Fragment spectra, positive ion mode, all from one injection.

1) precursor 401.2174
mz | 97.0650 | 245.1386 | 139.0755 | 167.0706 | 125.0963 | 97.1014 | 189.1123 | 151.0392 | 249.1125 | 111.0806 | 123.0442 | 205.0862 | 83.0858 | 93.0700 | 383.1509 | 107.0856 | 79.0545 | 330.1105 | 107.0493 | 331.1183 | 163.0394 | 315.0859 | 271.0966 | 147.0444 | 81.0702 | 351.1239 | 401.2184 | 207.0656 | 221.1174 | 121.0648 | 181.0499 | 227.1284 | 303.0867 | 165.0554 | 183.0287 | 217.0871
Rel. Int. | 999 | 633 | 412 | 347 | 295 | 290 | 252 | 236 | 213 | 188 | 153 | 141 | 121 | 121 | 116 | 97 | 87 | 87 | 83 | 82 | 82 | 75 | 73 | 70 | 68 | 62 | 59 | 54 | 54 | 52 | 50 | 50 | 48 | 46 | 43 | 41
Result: Ion formula probably C20H33O8+. The call may need more than this one scan. (p = 0.63). Retention 9.3 min.

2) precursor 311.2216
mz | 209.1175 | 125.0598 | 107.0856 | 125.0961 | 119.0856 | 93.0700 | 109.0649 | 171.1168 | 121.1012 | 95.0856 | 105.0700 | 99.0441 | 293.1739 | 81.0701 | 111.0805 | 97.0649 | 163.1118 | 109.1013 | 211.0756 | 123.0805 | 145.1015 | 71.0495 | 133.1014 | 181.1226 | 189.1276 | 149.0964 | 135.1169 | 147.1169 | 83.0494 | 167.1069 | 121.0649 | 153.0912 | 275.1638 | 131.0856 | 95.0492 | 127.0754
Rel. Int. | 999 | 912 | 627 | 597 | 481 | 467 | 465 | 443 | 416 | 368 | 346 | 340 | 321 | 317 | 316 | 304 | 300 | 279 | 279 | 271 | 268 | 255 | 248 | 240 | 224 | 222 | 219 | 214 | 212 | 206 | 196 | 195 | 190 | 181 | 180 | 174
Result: Likely formula C18H30O4 ([M+H]+, ion C18H31O4+). (p = 0.80). Retention 9.2 min.

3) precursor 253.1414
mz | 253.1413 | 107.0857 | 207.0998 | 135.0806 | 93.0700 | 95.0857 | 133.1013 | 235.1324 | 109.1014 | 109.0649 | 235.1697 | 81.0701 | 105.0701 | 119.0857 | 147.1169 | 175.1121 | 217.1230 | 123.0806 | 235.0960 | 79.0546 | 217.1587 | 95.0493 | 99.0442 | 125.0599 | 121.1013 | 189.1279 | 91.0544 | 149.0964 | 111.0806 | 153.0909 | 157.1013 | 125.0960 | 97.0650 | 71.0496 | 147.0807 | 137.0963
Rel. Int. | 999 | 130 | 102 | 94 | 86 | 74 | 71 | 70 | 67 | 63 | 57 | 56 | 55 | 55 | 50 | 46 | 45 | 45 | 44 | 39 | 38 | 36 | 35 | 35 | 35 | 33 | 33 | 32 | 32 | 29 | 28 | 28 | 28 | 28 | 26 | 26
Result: Neutral losses: C2H6O to 207.0998. Ion formula probably C12H22NaO4+. The call may need more than this one scan. (p = 0.74). Retention 9.2 min.

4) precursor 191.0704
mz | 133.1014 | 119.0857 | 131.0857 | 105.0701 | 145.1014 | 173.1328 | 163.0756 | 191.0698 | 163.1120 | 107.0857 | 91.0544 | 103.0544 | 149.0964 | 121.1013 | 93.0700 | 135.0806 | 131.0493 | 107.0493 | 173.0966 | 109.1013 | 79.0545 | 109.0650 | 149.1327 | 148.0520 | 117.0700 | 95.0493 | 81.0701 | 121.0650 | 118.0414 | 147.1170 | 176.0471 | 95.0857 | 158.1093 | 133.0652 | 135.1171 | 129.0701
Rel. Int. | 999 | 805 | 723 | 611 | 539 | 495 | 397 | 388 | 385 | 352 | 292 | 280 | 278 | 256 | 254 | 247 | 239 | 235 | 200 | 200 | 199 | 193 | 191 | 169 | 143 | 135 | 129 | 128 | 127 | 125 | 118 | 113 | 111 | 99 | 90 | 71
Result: Neutral losses: CO to 163.0756, C2H4O2 to 131.0493, C2H2O3 to 117.0700, C3H2O3 to 105.0701. Peaks explained: 163.0756 C10H11O2+, 119.0857 C9H11+, 107.0857 C8H11+, 105.0701 C8H9+. The ion is C11H11O3+. (p = 0.96). Retention 9.2 min.

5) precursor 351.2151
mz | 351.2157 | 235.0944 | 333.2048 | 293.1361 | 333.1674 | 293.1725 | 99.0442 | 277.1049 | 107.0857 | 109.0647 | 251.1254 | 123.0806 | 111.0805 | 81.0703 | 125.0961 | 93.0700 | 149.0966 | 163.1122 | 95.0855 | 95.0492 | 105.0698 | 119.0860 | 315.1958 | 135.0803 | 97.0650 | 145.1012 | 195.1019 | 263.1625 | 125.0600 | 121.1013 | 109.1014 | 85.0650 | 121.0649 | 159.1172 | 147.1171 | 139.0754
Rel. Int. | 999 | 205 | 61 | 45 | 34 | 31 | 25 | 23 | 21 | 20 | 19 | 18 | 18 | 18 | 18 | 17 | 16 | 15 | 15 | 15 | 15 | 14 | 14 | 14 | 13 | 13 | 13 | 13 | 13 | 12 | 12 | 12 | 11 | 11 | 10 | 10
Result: Neutral losses: H2O to 333.2048. Ion formula probably C18H32NaO5+. (p = 0.61). Retention 9.3 min.

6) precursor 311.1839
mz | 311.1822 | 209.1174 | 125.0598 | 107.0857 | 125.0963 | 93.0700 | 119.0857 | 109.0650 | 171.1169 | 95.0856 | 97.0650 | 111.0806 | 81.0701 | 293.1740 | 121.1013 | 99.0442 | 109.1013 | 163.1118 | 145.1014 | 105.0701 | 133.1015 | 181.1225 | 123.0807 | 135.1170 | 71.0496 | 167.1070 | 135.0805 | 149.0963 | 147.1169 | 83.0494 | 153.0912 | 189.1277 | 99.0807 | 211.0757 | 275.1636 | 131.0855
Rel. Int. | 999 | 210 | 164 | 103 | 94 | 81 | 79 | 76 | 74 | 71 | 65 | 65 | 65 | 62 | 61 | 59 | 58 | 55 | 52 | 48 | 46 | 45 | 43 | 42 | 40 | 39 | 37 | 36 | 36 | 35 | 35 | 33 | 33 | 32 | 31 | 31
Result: Neutral losses: H2O to 293.1740, 2 H2O to 275.1636. Ion formula probably C15H28NaO5+. Another ion of the same compound would help confirm this. (p = 0.77). Retention 9.2 min.

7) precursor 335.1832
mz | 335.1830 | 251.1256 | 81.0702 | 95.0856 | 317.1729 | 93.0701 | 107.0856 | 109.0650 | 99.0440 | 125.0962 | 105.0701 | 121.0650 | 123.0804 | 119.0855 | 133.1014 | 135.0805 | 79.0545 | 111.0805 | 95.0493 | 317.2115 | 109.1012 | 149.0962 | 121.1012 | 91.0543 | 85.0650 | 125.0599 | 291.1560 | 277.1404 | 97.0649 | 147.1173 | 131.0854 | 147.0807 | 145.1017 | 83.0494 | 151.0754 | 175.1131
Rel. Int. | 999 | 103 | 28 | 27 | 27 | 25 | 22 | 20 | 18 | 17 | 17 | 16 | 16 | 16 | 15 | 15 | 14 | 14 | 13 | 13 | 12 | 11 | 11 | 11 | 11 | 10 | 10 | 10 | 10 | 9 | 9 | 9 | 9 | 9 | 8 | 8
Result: Neutral losses: H2O to 317.1729. By mass alone: 125.0962 C8H13O+, 121.0650 C8H9O+, 109.0650 C7H9O+, 107.0856 C8H11+, 105.0701 C8H9+, 95.0856 C7H11+, 93.0701 C7H9+, 81.0702 C6H9+. Formula candidates: C17H28NaO5+ 0.30. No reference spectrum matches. Retention 9.2 min.

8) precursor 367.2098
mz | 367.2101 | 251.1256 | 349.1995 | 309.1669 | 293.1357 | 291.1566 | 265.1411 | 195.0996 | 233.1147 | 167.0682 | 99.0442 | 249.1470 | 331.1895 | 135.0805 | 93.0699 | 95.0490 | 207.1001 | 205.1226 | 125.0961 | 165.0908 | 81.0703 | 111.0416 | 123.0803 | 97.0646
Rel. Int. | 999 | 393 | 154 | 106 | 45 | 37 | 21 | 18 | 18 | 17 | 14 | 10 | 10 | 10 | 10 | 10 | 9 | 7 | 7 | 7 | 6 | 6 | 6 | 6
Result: Neutral losses: H2O to 349.1995. Likely formula C18H32O6 ([M+Na]+, ion C18H32NaO6+). (p = 0.88). Retention 9.2 min.

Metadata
Source: Solanum lycopersicum
Mass spectrometer: Q Exactive
Study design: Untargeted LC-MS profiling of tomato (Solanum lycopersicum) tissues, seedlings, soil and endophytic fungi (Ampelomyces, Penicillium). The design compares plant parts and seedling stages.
Run details: method: Scherzo column, positive ESI, Q Exactive; extract: methanol-water (1:1); material: Core
Data set: Tomato Endophyte Positive Mode
